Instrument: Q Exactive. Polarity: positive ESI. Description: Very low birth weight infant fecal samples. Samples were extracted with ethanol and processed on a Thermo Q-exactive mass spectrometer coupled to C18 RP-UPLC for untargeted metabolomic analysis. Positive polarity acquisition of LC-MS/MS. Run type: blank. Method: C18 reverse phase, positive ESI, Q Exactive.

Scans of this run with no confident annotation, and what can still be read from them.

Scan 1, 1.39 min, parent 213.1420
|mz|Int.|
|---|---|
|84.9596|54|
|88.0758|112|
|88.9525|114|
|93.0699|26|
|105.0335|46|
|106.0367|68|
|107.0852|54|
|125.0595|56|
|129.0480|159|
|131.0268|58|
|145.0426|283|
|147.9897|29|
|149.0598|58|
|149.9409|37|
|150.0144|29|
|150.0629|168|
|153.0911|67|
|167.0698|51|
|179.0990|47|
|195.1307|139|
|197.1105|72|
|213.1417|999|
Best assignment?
Mass differences fit H2O to 195.1307. Fragments with one fitting formula: 107.0852 C8H11+, 93.0699 C7H9+. No formula scored well. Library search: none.

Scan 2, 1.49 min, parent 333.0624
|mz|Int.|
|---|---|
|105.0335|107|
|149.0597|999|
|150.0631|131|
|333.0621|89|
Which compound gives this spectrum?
Likely Sulfadimethoxine, COc1cc(NS(=O)(=O)c2ccc(N)cc2)nc(OC)n1 (C12H14N4O4S, [M+Na]+). Likely class: Benzene and substituted derivatives. This ion alone may not settle the call. Estimated probability 0.74.
Peak formulas, by exact mass: 333.0621 = C12H14N4NaO4S+ precursor; 149.0597 = C9H9O2+; 105.0335 = C7H5O+

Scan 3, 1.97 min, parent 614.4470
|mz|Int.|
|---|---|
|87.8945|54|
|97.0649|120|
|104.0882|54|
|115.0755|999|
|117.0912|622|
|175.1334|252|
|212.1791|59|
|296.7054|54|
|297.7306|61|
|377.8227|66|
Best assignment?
Tentative composition C30H64NO11+. Estimated probability 0.68.
Peak formulas, by exact mass: 175.1334 = C9H19O3+; 117.0912 = C6H13O2+; 115.0755 = C6H11O2+; 97.0649 = C6H9O+

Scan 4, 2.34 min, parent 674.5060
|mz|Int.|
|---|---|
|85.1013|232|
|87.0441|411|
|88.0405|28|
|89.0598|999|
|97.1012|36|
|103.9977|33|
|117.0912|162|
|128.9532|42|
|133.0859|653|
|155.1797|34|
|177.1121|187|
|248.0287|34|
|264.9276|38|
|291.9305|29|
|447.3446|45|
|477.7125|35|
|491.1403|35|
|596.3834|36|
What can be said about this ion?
[M+NH4]+ of C33H68O12; a weak lead is CCCCCCCCCCCOCCOCCOCCOCCOCCOCCOCCOCCOCCOCCOCCO or something close to it. Likely class: Organooxygen compounds. Estimated probability 0.60.
Possible structures for C33H68O12 [M+NH4]+ (probability): CCCCCCCCCCCOCCOCCOCCOCCOCCOCCOCCOCCOCCOCCOCCO, p=0.60; something else, p=0.40
Peak formulas, by exact mass: 177.1121 = C8H17O4+; 133.0859 = C6H13O3+; 117.0912 = C6H13O2+; 89.0598 = C4H9O2+; 87.0441 = C4H7O2+; 85.1013 = C6H13+

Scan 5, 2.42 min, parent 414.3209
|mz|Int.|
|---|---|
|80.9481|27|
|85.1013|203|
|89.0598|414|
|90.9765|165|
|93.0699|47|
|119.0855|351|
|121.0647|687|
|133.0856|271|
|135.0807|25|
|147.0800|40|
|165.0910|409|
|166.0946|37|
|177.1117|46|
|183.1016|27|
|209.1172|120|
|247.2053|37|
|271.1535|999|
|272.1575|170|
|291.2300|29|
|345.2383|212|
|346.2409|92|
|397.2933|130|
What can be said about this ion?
Ion C23H44NO5+, likely [M+NH4]+ of C23H40O5; structure open. Estimated probability 0.97.
Possible structures for C23H40O5 [M+NH4]+ (probability): CCCCCCC(C)(C)c1ccc(OCCOCCOCCOCCO)cc1, p=0.30; something else, p=0.70
Peak formulas, by exact mass: 397.2933 = C23H41O5+ (loss of NH3); 271.1535 = C14H23O5+; 209.1172 = C12H17O3+; 165.0910 = C10H13O2+; 121.0647 = C8H9O+; 119.0855 = C9H11+; 93.0699 = C7H9+; 85.1013 = C6H13+

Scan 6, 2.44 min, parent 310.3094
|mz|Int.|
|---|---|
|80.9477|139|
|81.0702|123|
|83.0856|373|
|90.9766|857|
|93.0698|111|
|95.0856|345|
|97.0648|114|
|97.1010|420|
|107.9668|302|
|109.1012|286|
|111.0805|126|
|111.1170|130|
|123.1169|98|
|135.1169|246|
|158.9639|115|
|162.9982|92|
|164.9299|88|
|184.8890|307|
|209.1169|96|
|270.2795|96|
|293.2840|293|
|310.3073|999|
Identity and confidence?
Mass differences fit NH3 to 293.2840. Fragments with one fitting formula: 123.1169 C9H15+, 111.1170 C8H15+, 109.1012 C8H13+, 97.1010 C7H13+, 95.0856 C7H11+, 93.0698 C7H9+, 83.0856 C6H11+, 81.0702 C6H9+. No formula scored well. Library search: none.

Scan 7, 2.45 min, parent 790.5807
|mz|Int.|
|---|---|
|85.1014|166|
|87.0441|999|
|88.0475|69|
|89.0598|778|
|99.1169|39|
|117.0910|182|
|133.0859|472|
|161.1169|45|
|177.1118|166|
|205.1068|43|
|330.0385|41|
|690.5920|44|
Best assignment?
Fragments with one fitting formula: 89.0598 C4H9O2+, 87.0441 C4H7O2+, 85.1014 C6H13+. Often a marker: 89.0598 (polyethylene glycol unit); isomers are possible. No formula scored well. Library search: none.

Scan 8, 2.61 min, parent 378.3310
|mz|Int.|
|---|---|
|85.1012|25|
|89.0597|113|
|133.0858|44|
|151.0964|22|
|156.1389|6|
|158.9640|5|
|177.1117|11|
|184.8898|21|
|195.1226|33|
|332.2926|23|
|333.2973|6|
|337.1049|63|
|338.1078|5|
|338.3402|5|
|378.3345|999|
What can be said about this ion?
Tentative composition C21H45O5+. The selected precursor is its M+1 isotope peak. Estimated probability 0.53.

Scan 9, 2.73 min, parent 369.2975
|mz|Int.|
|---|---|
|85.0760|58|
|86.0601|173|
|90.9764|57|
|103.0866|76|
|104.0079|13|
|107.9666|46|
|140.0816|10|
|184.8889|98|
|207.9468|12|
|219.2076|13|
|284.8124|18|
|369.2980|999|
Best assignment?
The ion is C20H42NaO4+. This ion alone may not settle the call.

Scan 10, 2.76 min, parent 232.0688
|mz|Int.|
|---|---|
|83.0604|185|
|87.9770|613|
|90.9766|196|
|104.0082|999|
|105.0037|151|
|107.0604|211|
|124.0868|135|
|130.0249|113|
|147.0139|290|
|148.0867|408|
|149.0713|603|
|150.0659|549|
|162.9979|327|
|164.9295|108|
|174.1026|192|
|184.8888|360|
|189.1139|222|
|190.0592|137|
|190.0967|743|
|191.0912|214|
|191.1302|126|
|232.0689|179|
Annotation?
Mass differences fit C2H2O to 190.0592. Fragments with one fitting formula: 107.0604 C6H7N2+, 83.0604 C4H7N2+. No formula scored well. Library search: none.

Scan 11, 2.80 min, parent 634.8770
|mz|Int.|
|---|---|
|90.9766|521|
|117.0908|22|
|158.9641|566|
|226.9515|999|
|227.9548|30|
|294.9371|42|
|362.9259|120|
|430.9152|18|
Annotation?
Likely inorganic or metal-containing ion. Estimated probability 0.80.

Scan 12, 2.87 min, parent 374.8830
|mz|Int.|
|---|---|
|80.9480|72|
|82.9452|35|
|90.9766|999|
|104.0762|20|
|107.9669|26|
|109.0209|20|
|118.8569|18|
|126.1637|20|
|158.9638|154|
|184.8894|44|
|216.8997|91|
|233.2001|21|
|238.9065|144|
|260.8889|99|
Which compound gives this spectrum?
Likely inorganic or metal-containing ion. Estimated probability 0.80.

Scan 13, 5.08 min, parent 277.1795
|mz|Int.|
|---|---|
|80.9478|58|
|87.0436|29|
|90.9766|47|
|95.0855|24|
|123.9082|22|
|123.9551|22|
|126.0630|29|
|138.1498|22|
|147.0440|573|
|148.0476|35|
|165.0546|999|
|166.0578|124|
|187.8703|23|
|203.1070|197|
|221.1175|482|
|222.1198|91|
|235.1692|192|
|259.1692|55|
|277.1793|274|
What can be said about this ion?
[M+H]+ of C17H24O3; a weak lead is 3,5-Di-tert-butyl-4-hydroxycinnamic acid, (E)-, CC(C)(C)c1cc(C=CC(=O)O)cc(C(C)(C)C)c1O or something close to it. Likely class: Cinnamic acids and derivatives. Estimated probability 0.52.
Possible structures for C17H24O3 [M+H]+ (probability): 3,5-Di-tert-butyl-4-hydroxycinnamic acid, (E)-, CC(C)(C)c1cc(C=CC(=O)O)cc(C(C)(C)C)c1O, p=0.40; 6,8-ditert-butyl-2-hydroxy-2,3-dihydrochromen-4-one, CC(C)(C)c1cc2c(c(C(C)(C)C)c1)OC(O)CC2=O, p=0.04; something else, p=0.56
Peak formulas, by exact mass: 277.1793 = C17H25O3+ precursor; 259.1692 = C17H23O2+ (loss of H2O); 235.1692 = C15H23O2+ (loss of C2H2O); 221.1175 = C13H17O3+ (loss of C4H8); 203.1070 = C13H15O2+ (loss of C4H10O); 165.0546 = C9H9O3+; 147.0440 = C9H7O2+

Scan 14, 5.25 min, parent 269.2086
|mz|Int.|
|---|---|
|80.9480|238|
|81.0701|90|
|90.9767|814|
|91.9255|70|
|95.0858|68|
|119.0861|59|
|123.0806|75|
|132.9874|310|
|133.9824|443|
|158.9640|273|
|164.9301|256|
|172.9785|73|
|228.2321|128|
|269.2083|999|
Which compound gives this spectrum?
Likely inorganic or metal-containing ion. Estimated probability 0.80.

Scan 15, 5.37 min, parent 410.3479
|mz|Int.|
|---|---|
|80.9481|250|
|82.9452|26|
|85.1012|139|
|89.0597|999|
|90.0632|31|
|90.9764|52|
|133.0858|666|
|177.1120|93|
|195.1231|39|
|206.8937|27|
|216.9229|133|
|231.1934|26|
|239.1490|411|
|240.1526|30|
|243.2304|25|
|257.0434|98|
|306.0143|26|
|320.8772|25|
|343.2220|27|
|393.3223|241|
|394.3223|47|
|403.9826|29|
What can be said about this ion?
[M+NH4]+ of C21H44O6; a weak lead is 2-[2-[2-[2-(2-undecoxyethoxy)ethoxy]ethoxy]ethoxy]ethanol, CCCCCCCCCCCOCCOCCOCCOCCOCCO or something close to it. Likely class: Organooxygen compounds. Estimated probability 0.52.
Possible structures for C21H44O6 [M+NH4]+ (probability): 2-[2-[2-[2-(2-undecoxyethoxy)ethoxy]ethoxy]ethoxy]ethanol, CCCCCCCCCCCOCCOCCOCCOCCOCCO, p=0.38; CC(C)CCCCCCCCOCCOCCOCCOCCOCCO, p=0.05; something else, p=0.57
Peak formulas, by exact mass: 393.3223 = C21H45O6+ (loss of NH3); 239.1490 = C10H23O6+; 85.1012 = C6H13+

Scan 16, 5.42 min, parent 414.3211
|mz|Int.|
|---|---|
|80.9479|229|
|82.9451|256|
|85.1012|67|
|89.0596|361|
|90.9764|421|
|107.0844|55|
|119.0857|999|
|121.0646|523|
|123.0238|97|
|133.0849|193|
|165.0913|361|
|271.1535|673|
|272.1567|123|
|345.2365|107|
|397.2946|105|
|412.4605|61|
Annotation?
Ion C23H44NO5+, likely [M+NH4]+ of C23H40O5; structure open. Estimated probability 0.78.
Possible structures for C23H40O5 [M+NH4]+ (probability): CCCCCCC(C)(C)c1ccc(OCCOCCOCCOCCO)cc1, p=0.13; nonoxynol 4, CCCCCCCCCc1ccc(OCCOCCOCCOCCO)cc1, p=0.10; something else, p=0.77
Peak formulas, by exact mass: 397.2946 = C23H41O5+ (loss of NH3); 271.1535 = C14H23O5+; 165.0913 = C10H13O2+; 121.0646 = C8H9O+; 119.0857 = C9H11+; 107.0844 = C8H11+; 85.1012 = C6H13+
